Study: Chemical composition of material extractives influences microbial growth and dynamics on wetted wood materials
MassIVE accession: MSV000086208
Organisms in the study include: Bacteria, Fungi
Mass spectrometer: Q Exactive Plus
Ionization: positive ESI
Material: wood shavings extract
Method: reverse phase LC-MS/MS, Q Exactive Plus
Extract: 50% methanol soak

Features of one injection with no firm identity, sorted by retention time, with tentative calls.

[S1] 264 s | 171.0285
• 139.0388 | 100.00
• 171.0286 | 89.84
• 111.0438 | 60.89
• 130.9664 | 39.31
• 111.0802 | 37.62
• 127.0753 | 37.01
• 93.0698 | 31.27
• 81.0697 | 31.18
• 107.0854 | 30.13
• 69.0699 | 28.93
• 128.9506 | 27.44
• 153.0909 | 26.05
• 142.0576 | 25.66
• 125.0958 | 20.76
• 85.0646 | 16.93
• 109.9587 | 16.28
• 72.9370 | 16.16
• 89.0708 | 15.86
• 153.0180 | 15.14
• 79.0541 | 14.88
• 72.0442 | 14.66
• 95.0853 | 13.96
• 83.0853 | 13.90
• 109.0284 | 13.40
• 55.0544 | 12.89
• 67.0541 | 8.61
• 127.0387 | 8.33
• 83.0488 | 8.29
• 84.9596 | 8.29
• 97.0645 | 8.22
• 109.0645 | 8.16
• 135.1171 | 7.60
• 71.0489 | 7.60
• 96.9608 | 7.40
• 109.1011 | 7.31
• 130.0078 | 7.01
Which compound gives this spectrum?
Likely formula C7H6O5 ([M+H]+, ion C7H7O5+). Much of the strong signal is not assigned to this ion.

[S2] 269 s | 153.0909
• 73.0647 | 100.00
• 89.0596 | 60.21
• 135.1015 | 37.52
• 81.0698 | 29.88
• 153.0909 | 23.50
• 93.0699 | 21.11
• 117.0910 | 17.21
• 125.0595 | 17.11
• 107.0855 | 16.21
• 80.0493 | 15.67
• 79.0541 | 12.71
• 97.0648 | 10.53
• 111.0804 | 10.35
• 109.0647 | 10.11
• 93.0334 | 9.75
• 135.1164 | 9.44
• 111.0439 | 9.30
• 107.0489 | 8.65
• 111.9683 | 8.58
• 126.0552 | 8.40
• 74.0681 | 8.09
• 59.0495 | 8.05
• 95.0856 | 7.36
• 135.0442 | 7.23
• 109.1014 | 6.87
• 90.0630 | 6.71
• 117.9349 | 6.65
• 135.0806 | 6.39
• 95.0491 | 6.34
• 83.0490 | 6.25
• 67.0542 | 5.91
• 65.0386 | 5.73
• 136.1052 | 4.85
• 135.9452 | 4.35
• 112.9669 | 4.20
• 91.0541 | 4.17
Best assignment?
Likely formula C9H12O2 ([M+H]+, ion C9H13O2+). (p = 0.75).
Peaks: 59.0495 C3H7O+ (loss of C6H6O) | 65.0386 C5H5+ (loss of C4H8O2) | 67.0542 C5H7+ (loss of C4H6O2) | 73.0647 C4H9O+ (loss of C5H4O) | 79.0541 C6H7+ (loss of C3H6O2) | 81.0698 C6H9+ (loss of C3H4O2) | 83.0490 C5H7O+ (loss of C4H6O) | 91.0541 C7H7+ (loss of C2H6O2) | 93.0334 C6H5O+ (loss of C3H8O) | 93.0699 C7H9+ (loss of C2H4O2) | 95.0491 C6H7O+ (loss of C3H6O) | 95.0856 C7H11+ (loss of C2H2O2) | 97.0648 C6H9O+ (loss of C3H4O) | 107.0489 C7H7O+ (loss of C2H6O) | 107.0855 C8H11+ (loss of CH2O2) | 109.0647 C7H9O+ (loss of C2H4O) | 109.1014 C8H13+ (loss of CO2) | 111.0439 C6H7O2+ (loss of C3H6) | 111.0804 C7H11O+ (loss of C2H2O) | 125.0595 C7H9O2+ (loss of C2H4) | 135.0806 C9H11O+ (loss of H2O) | 153.0909 precursor

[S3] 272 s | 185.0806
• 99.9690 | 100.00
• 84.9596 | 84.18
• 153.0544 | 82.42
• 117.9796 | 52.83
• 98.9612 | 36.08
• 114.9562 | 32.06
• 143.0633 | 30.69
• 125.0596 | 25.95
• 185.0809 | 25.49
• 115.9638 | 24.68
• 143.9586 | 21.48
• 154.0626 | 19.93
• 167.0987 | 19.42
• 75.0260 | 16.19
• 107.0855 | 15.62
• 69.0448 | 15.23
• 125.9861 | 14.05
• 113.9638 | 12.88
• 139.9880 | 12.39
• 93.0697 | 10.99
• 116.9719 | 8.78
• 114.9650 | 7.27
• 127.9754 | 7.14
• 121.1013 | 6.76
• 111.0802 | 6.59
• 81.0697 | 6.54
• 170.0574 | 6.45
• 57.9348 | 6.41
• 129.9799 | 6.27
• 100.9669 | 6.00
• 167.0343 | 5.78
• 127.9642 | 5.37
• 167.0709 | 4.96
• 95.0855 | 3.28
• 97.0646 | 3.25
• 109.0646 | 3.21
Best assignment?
Likely formula C9H12O4 ([M+H]+, ion C9H13O4+). Much of the strong signal is not assigned to this ion.

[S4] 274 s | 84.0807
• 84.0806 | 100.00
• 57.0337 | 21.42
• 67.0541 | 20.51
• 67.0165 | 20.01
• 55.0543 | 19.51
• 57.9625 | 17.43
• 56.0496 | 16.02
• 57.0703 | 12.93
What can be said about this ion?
Composition C5H10N+; not identified further. (p = 1.00).
Peaks: 55.0543 C4H7+ (loss of CH3N) | 56.0496 C3H6N+ (loss of C2H4) | 57.0703 C4H9+ (loss of HCN) | 67.0541 C5H7+ (loss of NH3) | 84.0806 precursor

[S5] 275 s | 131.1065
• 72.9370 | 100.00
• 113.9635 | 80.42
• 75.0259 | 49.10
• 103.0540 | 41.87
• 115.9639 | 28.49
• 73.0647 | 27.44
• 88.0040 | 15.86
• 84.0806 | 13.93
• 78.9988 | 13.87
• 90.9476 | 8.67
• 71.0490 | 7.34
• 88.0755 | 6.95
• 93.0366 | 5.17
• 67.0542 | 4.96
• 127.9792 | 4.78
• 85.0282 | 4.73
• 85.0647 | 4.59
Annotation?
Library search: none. Formula: undetermined. Low-mass fragments fit 88.0755 C4H10NO+, 84.0806 C5H10N+, 73.0647 C4H9O+, 71.0490 C4H7O+.

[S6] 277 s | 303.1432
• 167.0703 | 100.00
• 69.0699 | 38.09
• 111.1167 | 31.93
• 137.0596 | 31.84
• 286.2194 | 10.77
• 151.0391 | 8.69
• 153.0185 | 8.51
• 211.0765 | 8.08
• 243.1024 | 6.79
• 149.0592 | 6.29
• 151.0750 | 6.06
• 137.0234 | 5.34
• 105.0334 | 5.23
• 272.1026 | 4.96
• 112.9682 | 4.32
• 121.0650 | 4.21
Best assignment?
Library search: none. Ranked ion formulas (unconfirmed): C14H23O7+ 0.86. If right, neutral C14H22O7, [M+H]+. If C14H23O7+: fragment formulas: 167.0703 C9H11O3+, 153.0185 C7H5O4+, 151.0750 C9H11O2+, 151.0391 C8H7O3+, 149.0592 C9H9O2+, 137.0596 C8H9O2+, 137.0234 C7H5O3+, 121.0650 C8H9O+, 111.1167 C8H15+, 105.0334 C7H5O+, 69.0699 C5H9+.

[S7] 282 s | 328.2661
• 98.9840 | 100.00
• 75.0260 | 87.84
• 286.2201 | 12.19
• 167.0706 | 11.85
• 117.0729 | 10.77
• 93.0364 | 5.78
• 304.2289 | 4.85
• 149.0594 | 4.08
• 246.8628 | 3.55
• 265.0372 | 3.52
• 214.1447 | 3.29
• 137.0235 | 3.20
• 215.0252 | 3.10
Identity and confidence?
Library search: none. Formula: undetermined. Precursor loses C3H6 to 286.2201.

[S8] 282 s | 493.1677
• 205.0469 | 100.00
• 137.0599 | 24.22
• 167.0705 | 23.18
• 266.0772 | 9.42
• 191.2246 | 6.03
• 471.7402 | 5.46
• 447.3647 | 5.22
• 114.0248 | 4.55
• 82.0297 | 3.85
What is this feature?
Likely formula C22H30O11 ([M+Na]+, ion C22H30NaO11+). This ion alone may not settle the call. (p = 0.89).
Peaks: 137.0599 C8H9O2+ | 167.0705 C9H11O3+ | 205.0469 C9H10NaO4+

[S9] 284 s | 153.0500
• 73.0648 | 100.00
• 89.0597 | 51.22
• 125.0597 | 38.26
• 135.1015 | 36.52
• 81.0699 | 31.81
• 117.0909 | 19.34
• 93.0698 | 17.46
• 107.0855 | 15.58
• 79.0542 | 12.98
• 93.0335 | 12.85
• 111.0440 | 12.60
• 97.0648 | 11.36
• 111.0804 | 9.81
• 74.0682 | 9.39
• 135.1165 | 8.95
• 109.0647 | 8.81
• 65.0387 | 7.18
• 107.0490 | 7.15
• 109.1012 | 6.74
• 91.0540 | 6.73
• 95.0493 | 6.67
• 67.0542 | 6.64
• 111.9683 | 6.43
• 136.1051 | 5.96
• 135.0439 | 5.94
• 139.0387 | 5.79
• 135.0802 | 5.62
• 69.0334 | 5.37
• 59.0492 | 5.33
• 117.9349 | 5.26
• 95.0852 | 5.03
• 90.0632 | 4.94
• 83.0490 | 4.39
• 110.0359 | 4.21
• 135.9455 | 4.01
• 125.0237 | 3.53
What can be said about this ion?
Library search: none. Formula: undetermined. Low-mass fragments fit 93.0698 C7H9+, 79.0542 C6H7+, 67.0542 C5H7+, 65.0387 C5H5+.

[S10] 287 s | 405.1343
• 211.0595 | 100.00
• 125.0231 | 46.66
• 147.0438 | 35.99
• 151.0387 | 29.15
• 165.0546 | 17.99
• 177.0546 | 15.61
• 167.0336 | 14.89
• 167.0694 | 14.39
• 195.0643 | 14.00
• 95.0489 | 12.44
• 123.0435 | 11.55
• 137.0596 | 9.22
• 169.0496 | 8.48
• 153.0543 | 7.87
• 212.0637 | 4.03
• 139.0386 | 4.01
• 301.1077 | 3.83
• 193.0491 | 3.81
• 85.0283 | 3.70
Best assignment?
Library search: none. Ranked ion formulas (unconfirmed): C24H21O6+ 0.13. Low-mass fragments fit 153.0543 C8H9O3+, 125.0231 C6H5O3+, 95.0489 C6H7O+.

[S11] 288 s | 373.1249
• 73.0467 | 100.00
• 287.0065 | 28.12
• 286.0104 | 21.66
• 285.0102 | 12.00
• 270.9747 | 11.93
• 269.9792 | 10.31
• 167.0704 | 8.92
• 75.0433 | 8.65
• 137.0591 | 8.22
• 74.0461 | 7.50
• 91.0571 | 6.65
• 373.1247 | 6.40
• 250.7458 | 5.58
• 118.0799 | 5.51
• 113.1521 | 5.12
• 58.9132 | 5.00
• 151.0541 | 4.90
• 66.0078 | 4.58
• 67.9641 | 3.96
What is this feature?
Likely siloxane background ion. (p = 0.95)

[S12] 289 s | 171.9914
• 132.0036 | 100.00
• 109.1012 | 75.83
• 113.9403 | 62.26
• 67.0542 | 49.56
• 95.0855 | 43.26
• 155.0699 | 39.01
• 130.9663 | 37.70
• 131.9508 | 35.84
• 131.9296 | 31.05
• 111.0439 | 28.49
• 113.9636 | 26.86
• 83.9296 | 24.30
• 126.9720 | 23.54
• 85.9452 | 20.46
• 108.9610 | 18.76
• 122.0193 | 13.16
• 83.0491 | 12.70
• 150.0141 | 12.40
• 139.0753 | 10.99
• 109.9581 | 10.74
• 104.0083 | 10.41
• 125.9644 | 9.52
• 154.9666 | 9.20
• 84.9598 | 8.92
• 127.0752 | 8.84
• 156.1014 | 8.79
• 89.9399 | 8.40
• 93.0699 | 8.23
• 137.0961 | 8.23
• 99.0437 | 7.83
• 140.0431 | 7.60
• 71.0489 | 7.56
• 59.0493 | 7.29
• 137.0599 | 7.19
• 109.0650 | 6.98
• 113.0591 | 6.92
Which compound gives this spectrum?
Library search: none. Formula: undetermined.

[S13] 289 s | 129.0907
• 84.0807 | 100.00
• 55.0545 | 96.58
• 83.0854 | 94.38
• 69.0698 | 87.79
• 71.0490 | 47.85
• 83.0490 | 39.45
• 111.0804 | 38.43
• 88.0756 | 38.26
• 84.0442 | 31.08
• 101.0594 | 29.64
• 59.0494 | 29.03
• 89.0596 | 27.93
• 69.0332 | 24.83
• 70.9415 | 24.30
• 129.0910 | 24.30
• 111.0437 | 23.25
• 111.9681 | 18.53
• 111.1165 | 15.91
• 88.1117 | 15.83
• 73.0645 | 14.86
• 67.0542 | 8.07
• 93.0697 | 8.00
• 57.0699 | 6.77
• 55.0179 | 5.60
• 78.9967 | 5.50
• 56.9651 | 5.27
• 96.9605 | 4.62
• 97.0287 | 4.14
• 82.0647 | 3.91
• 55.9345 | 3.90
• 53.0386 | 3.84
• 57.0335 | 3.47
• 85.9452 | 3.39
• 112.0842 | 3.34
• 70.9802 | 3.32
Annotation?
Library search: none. Formula: undetermined. Precursor loses H2O to 111.0804, CH2O2 to 83.0854, C2H6O to 83.0490, C2H4O2 to 69.0698. Low-mass fragments fit 111.0804 C7H11O+, 101.0594 C5H9O2+, 89.0596 C4H9O2+, 88.0756 C4H10NO+, 84.0807 C5H10N+, 84.0442 C4H6NO+, 83.0854 C6H11+, 83.0490 C5H7O+, 73.0645 C4H9O+, 71.0490 C4H7O+, 69.0698 C5H9+, 69.0332 C4H5O+, 67.0542 C5H7+, 59.0494 C3H7O+, 57.0699 C4H9+, 55.0545 C4H7+, 55.0179 C3H3O+. Commonly read as 89.0596 (polyethylene glycol unit), 84.0807 (lysine or pipecolate immonium), 84.0442 (glutamate or glutamine fragment), though other structures fit.

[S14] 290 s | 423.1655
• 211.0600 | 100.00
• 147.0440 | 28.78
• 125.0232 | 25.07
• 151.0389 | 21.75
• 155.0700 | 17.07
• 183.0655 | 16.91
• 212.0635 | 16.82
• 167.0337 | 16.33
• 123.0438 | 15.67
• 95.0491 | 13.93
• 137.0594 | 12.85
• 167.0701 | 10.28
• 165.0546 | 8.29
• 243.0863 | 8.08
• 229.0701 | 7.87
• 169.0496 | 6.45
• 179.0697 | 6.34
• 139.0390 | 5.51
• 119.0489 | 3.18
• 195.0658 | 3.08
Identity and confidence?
Tentative composition C21H27O9+. This spectrum alone may not be enough to confirm it. (p = 0.55).
Peaks: 95.0491 C6H7O+ | 123.0438 C7H7O2+ | 125.0232 C6H5O3+ | 137.0594 C8H9O2+ | 139.0390 C7H7O3+ | 147.0440 C9H7O2+ | 151.0389 C8H7O3+ | 155.0700 C8H11O3+ | 165.0546 C9H9O3+ | 167.0337 C8H7O4+ | 167.0701 C9H11O3+ | 169.0496 C8H9O4+ | 179.0697 C10H11O3+ | 183.0655 C9H11O4+ | 211.0600 C10H11O5+ | 229.0701 C10H13O6+ (loss of C11H14O3) | 243.0863 C11H15O6+ (loss of C10H12O3)
Chance of each structure for C21H26O9 [M+H]+: 0.15 COc1cc(C(O)C(CO)Oc2c(OC)cc(C(=O)CCO)cc2OC)ccc1O | 0.85 not listed

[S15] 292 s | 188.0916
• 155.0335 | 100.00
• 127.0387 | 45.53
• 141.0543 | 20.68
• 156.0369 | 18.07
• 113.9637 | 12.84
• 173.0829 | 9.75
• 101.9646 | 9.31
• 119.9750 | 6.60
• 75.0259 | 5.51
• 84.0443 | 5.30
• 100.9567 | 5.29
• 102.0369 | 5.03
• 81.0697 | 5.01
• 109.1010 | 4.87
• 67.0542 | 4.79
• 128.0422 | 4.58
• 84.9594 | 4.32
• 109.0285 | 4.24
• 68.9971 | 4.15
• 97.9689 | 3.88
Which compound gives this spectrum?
Tentative composition C8H14NO4+. Much of the strong signal is not assigned to this ion.

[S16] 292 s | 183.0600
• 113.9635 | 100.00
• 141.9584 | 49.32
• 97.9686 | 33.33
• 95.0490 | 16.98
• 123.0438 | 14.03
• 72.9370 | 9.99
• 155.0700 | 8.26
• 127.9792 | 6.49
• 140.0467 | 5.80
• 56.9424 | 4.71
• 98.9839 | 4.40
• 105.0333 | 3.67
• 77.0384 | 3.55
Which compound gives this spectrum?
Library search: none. Formula: undetermined. Low-mass fragments fit 95.0490 C6H7O+.
